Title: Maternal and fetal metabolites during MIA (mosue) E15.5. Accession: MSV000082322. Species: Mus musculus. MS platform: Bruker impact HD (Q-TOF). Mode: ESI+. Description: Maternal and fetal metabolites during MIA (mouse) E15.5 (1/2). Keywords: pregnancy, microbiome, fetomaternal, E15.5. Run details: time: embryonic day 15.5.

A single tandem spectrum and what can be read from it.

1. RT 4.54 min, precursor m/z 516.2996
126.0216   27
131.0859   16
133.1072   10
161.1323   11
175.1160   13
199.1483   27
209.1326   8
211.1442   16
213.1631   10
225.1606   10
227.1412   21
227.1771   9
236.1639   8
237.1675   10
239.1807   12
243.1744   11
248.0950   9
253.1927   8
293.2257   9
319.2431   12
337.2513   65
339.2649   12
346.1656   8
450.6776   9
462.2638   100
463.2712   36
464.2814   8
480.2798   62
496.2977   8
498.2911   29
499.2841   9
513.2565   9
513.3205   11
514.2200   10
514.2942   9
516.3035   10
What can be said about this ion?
Ion formula C26H46NO7S+; adduct and structure open. Estimated probability 0.99.
Possible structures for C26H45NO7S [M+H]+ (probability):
- 0.07 taurohyocholic acid, CC(CCC(=O)NCCS(=O)(=O)O)C1CCC2C3C(O)C(O)C4CC(O)CCC4(C)C3CCC12C
- 0.05 CC(CCC(=O)NCCS(=O)(=O)O)C1CCC2C3(O)CCC4CC(O)CCC4(C)C3CC(O)C12C
- 0.88 not listed
Peak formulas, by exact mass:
- 516.3035: precursor
- 463.2712: C23H43O7S+ (loss of C3H3N)
- 337.2513: C24H33O+
- 248.0950: C10H18NO4S+
- 243.1744: C17H23O+
- 237.1675: C15H25S+
- 236.1639: C14H22NO2+
- 213.1631: C16H21+
- 209.1326: C16H17+
- 199.1483: C15H19+
- 161.1323: C12H17+
- 131.0859: C10H11+
- 126.0216: C2H8NO3S+
